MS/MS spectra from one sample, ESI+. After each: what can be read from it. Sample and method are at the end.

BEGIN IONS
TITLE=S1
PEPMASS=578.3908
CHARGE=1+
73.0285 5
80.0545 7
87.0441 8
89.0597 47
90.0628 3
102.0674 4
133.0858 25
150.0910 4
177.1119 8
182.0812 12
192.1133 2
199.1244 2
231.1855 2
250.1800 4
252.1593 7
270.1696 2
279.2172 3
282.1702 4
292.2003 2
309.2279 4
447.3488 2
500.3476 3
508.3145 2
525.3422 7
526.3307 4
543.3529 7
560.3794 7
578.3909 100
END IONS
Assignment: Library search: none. Formula candidates: C29H56NO10+, score 0.63. If right, neutral C29H55NO10, [M+H]+. Under C29H56NO10+: main product ions: 560.3794 C29H54NO9+, 543.3529 C29H51O9+, 525.3422 C29H49O8+, 447.3488 C28H47O4+, 309.2279 C15H33O6+, 282.1702 C15H24NO4+, 279.2172 C14H31O5+, 270.1696 C14H24NO4+, 252.1593 C14H22NO3+, 250.1800 C15H24NO2+, 182.0812 C9H12NO3+, 177.1119 C8H17O4+, 150.0910 C9H12NO+, 133.0858 C6H13O3+, 89.0597 C4H9O2+, 87.0441 C4H7O2+, 73.0285 C3H5O2+. Neutral losses: H2O to 560.3794, H2O + NH3 to 543.3529. Eluted at 152 s.

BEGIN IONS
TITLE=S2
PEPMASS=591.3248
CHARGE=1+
73.0285 2
87.0441 3 C4H7O2+
89.0596 11 C4H9O2+
133.0856 6 C6H13O3+
177.1120 1
292.1512 13 C14H23NNaO4+
304.1507 7 C15H23NNaO4+
322.1618 53 C15H25NNaO5+
323.1642 4
573.3121 8 C29H46N2NaO8+ (H2O lost)
591.3249 100 C29H48N2NaO9+ (precursor)
END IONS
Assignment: Likely formula C29H48N2O9 ([M+Na]+, ion C29H48N2NaO9+). Another ion of the same compound would help confirm this. Confidence 0.75. Eluted at 153 s.

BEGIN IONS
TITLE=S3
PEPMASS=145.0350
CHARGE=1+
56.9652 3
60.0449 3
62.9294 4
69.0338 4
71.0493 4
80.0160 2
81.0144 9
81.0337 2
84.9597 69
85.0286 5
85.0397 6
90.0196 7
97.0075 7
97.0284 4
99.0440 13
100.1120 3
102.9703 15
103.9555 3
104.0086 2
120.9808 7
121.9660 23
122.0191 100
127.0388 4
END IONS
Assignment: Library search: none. No confident formula. Low-mass fragments fit 99.0440 C5H7O2+. Eluted at 154 s.

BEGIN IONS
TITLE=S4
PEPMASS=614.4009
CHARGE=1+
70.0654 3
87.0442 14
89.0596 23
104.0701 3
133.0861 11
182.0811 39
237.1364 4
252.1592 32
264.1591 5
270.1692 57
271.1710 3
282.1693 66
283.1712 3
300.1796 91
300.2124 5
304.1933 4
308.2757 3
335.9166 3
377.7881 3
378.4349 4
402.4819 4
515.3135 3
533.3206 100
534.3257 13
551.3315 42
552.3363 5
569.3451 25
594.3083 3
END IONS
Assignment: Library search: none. No confident formula. Neutral losses: C2H7N to 569.3451. Low-mass fragments fit 133.0861 C6H13O3+, 89.0596 C4H9O2+, 87.0442 C4H7O2+. Often a marker: 89.0596 (polyethylene glycol unit); isomers are possible. Eluted at 155 s.

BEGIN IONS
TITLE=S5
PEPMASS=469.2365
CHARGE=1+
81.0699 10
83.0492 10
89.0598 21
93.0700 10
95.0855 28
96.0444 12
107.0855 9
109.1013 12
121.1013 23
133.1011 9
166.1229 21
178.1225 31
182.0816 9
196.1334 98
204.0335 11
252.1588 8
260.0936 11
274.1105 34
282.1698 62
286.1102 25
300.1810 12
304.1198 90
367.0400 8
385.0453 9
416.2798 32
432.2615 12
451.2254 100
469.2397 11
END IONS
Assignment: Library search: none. Formula candidates: C23H37N2O6S+, score 0.62. Under C23H37N2O6S+: peaks explained: 451.2254 C23H35N2O5S+, 304.1198 C13H22NO5S+, 300.1810 C15H26NO5+, 286.1102 C13H20NO4S+, 282.1698 C15H24NO4+, 274.1105 C12H20NO4S+, 252.1588 C14H22NO3+, 196.1334 C11H18NO2+, 182.0816 C9H12NO3+, 178.1225 C11H16NO+, 166.1229 C10H16NO+, 133.1011 C10H13+, 121.1013 C9H13+, 109.1013 C8H13+, 107.0855 C8H11+, 96.0444 C5H6NO+, 95.0855 C7H11+, 93.0700 C7H9+, 83.0492 C5H7O+, 81.0699 C6H9+. Neutral losses: H2O to 451.2254. Eluted at 155 s.

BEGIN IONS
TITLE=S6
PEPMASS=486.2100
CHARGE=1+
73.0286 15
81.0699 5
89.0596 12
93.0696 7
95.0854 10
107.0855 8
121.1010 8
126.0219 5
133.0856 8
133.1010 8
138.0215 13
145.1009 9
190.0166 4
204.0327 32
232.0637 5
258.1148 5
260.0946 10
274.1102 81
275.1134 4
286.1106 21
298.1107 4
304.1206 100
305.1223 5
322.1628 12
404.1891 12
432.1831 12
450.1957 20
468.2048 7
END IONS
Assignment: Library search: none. No confident formula. Low-mass fragments fit 145.1009 C11H13+, 133.1010 C10H13+, 121.1010 C9H13+, 107.0855 C8H11+, 95.0854 C7H11+, 93.0696 C7H9+, 89.0596 C4H9O2+, 73.0286 C3H5O2+. Eluted at 158 s.

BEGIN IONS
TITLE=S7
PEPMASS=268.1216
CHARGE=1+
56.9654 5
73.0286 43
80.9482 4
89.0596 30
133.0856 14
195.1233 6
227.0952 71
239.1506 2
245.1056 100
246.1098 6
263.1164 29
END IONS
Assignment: Reads as metal adduct ion. Confidence 0.55. Eluted at 159 s.

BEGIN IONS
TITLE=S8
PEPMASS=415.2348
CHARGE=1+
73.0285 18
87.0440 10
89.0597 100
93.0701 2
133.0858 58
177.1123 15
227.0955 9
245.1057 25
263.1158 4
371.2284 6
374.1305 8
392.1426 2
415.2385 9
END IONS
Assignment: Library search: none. No confident formula. Low-mass fragments fit 89.0597 C4H9O2+, 87.0440 C4H7O2+, 73.0285 C3H5O2+. Often a marker: 89.0597 (polyethylene glycol unit); isomers are possible. Eluted at 159 s.

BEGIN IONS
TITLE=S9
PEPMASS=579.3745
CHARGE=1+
70.0656 4
72.0811 3
89.0596 4
98.0600 5 C5H8NO+
182.0811 42 C9H12NO3+
184.0972 3
193.0972 15 C10H13N2O2+
208.0965 4 C11H14NO3+
236.1286 3
237.1355 10 C11H17N4O2+
252.1589 14 C14H22NO3+
263.1750 100 C15H23N2O2+
275.1752 4 C16H23N2O2+
280.2024 8 C15H26N3O2+
282.1693 49 C15H24NO4+
293.1855 14 C16H25N2O3+
300.1797 25 C15H26NO5+
500.3466 30 C29H46N3O4+ (CH5NO3 lost)
518.3584 21 C29H48N3O5+ (CH3NO2 lost)
526.3268 93 C30H44N3O5+ (2 H2O + NH3 lost)
527.3310 12
536.3724 14
543.3578 18
544.3387 50 C30H46N3O6+ (H2O + NH3 lost)
545.3384 5
561.3646 48 C30H49N4O6+ (H2O lost)
562.3523 13
579.3767 10 C30H51N4O7+ (precursor)
END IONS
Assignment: Likely formula C30H50N4O7 ([M+H]+, ion C30H51N4O7+). Confidence 0.84. Eluted at 160 s.

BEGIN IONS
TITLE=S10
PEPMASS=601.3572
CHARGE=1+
73.0471 2
86.0964 7 C5H12N+
89.0594 2
233.1125 2
244.0948 2
302.1829 84 C15H25N3NaO2+
303.1863 4
322.1621 9
332.1932 16 C16H27N3NaO3+
512.4239 2
520.6807 2
601.3574 100 C30H50N4NaO7+ (precursor)
END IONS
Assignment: Likely formula C30H50N4O7 ([M+Na]+, ion C30H50N4NaO7+). Another ion of the same compound would help confirm this. Confidence 0.79. Eluted at 160 s.

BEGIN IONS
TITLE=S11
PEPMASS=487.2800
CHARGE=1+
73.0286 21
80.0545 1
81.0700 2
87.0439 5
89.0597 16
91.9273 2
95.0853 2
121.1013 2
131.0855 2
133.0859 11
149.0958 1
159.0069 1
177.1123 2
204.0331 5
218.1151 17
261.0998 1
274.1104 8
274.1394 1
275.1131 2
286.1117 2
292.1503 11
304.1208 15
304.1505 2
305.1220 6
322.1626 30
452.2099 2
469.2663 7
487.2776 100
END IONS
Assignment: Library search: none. No confident formula. Low-mass fragments fit 133.0859 C6H13O3+, 131.0855 C10H11+, 121.1013 C9H13+, 95.0853 C7H11+, 89.0597 C4H9O2+, 87.0439 C4H7O2+, 81.0700 C6H9+, 73.0286 C3H5O2+. Often a marker: 133.0859 (polyethylene glycol unit), 89.0597 (polyethylene glycol unit); isomers are possible. Eluted at 160 s.

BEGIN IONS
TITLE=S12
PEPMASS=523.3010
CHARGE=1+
59.0607 9 C2H7N2+
89.0597 7
95.0855 8 C7H11+
96.0442 2
109.1010 2
133.1014 4 C10H13+
164.1071 4 C10H14NO+
168.0788 2
178.1226 7 C11H16NO+
182.0811 32 C9H12NO3+
184.0966 4
190.1228 6 C12H16NO+
224.1285 5 C12H18NO3+
236.1270 5 C13H18NO3+
237.1360 11 C13H19NO3+•
252.1593 8 C14H22NO3+
264.1592 9 C15H22NO3+
270.1690 7 C14H24NO4+
282.1693 80 C15H24NO4+
283.1737 6
300.1797 56 C15H26NO5+
301.1839 4
487.2798 100 C27H39N2O6+ (2 H2O lost)
488.2830 16
505.2909 26 C27H41N2O7+ (H2O lost)
506.2941 4
END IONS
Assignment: Ion formula probably C27H43N2O8+. Confidence 0.79. Eluted at 161 s.

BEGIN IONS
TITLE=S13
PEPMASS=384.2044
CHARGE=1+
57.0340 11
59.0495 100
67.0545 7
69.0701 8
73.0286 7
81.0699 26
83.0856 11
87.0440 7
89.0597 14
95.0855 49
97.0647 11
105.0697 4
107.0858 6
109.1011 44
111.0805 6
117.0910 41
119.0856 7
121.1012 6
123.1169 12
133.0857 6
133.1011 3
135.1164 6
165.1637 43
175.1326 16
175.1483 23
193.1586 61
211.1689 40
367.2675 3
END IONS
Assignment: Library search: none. Formula candidates: C16H34NO7S+, score 0.35. Low-mass fragments fit 165.1637 C12H21+, 135.1164 C10H15+, 123.1169 C9H15+, 121.1012 C9H13+, 119.0856 C9H11+, 117.0910 C6H13O2+, 111.0805 C7H11O+, 109.1011 C8H13+, 107.0858 C8H11+, 95.0855 C7H11+, 89.0597 C4H9O2+, 87.0440 C4H7O2+, 83.0856 C6H11+, 81.0699 C6H9+, 73.0286 C3H5O2+, 69.0701 C5H9+, 67.0545 C5H7+, 59.0495 C3H7O+, 57.0340 C3H5O+. Eluted at 162 s.

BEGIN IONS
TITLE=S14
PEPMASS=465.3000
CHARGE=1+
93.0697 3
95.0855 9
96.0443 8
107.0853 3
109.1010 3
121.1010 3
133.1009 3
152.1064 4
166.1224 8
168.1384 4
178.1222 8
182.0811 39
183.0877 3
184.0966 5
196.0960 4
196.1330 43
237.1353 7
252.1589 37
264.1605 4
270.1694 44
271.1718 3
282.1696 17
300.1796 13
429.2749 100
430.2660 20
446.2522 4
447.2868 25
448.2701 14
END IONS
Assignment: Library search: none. No confident formula. Low-mass fragments fit 96.0443 C5H6NO+, 95.0855 C7H11+. Eluted at 163 s.

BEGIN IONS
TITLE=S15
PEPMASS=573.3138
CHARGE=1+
89.0596 15
133.0856 6
205.0837 5 C10H14NaO3+
268.3101 4
292.1520 25 C14H23NNaO4+
322.1624 19 C15H25NNaO5+
431.2967 5
513.2937 22 C27H42N2NaO6+ (C2H4O2 lost)
525.2925 17 C28H42N2NaO6+ (CH4O2 lost)
543.3015 7 C28H44N2NaO7+ (CH2O lost)
573.3147 100 C29H46N2NaO8+ (precursor)
END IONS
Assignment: Likely formula C29H46N2O8 ([M+Na]+, ion C29H46N2NaO8+). Another ion of the same compound would help confirm this. Confidence 0.76. Eluted at 163 s.

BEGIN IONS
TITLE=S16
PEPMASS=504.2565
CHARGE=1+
61.9731 1
62.0532 1
73.0287 7 C3H5O2+
80.9479 1
85.0182 1
87.0440 1 C4H7O2+
89.0596 12 C4H9O2+
95.9029 1
133.0859 6 C6H13O3+
143.8261 1
177.1121 1 C8H17O4+
235.0943 3 C11H16NaO4+
239.8005 1
292.1511 18 C14H23NNaO4+
304.1532 1
322.1616 15 C15H25NNaO5+ (C10H14O3 lost)
386.9209 1
389.8989 1
468.2401 1
486.2444 8 C25H37NNaO7+ (H2O lost)
504.2563 100 C25H39NNaO8+ (precursor)
END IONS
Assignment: Likely formula C25H39NO8 ([M+Na]+, ion C25H39NNaO8+). Confidence 0.86. Eluted at 164 s.

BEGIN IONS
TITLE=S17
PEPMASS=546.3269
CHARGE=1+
60.0559 10
87.0439 9 C4H7O2+
89.0598 14
95.0854 3
107.0854 3
133.0855 3
182.0808 20 C9H12NO3+
237.1355 2
252.1591 58 C14H22NO3+
253.1625 3
264.1588 3
270.1688 15
282.1693 100 C15H24NO4+
283.1735 3
300.1796 73 C15H26NO5+
301.1833 3
404.2417 12
406.2579 3
410.2326 3
420.2715 2
422.2531 3
424.2694 3
428.2437 13
446.2543 23
447.2584 3
464.2643 28 C26H34N5O3+ (C2H10O3 lost)
478.2789 6
482.2746 31 C26H36N5O4+ (C2H8O2 lost)
END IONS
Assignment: Likely formula C28H43N5O6 ([M+H]+, ion C28H44N5O6+). A better scan would help confirm this. Confidence 0.77. Eluted at 164 s.

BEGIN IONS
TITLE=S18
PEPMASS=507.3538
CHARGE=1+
95.0854 10 C7H11+
133.1011 5 C10H13+
149.0966 5 C10H13O+
150.0913 14 C9H12NO+
178.1223 5 C11H16NO+
192.1129 14 C10H14N3O+
209.1396 5 C10H17N4O+
210.1480 16 C12H20NO2+
217.1700 5 C14H21N2+
220.1699 11 C14H22NO+
250.1803 9 C15H24NO2+
292.1508 5
309.2286 8 C16H29N4O2+ (C11H18O3 lost)
322.1638 13 C17H24NO5+ (C10H23N3 lost)
397.2856 11 C25H37N2O2+ (C2H10N2O3 lost)
398.2679 22 C25H36NO3+ (C2H11N3O2 lost)
439.3060 12 C26H39N4O2+ (CH8O3 lost)
440.2926 5 C26H38N3O3+ (CH9NO2 lost)
457.3177 78 C26H41N4O3+ (CH6O2 lost)
458.3225 5
474.3185 11 C26H42N4O4+•
475.3277 100 C26H43N4O4+ (CH4O lost)
476.3299 16
488.2620 11
489.2709 7
489.3430 87 C27H45N4O4+ (H2O lost)
490.3476 11
507.3532 74 C27H47N4O5+ (precursor)
END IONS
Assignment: Likely formula C27H46N4O5 ([M+H]+, ion C27H47N4O5+). Confidence 0.84. Eluted at 165 s.

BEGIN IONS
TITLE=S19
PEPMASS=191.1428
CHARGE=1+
69.0339 8 C4H5O+ (C9H14 lost)
71.0495 21 C4H7O+ (C9H12 lost)
85.0646 7 C5H9O+ (C8H10 lost)
87.0440 11
97.0283 32
105.0699 10 C8H9+ (C5H10O lost)
105.9627 11
107.0855 9 C8H11+ (C5H8O lost)
109.0646 100 C7H9O+ (C6H10 lost)
109.1012 74 C8H13+ (C5H6O lost)
116.9661 27
120.9745 6
121.1008 6 C9H13+ (C4H6O lost)
123.0800 6 C8H11O+ (C5H8 lost)
127.0395 7
128.0192 31
131.0857 30 C10H11+ (C3H8O lost)
133.1014 9 C10H13+ (C3H6O lost)
135.0801 79 C9H11O+ (C4H8 lost)
139.9823 33
140.0298 6
145.1014 9 C11H13+ (C2H6O lost)
149.0969 8 C10H13O+ (C3H6 lost)
149.1328 7 C11H17+ (C2H2O lost)
149.9410 6
167.9768 81
173.1329 25 C13H17+ (H2O lost)
191.1418 69 C13H19O+ (precursor)
END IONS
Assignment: Ion formula probably C13H19O+. Confidence 0.82. Eluted at 165 s.

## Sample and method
Source given for the study: environmental samples
Mass spectrometer: Q Exactive
Preparation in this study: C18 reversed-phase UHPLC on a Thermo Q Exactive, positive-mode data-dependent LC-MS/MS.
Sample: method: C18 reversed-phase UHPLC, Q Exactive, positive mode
Data set: EMP 500 Metabolomics
Accession: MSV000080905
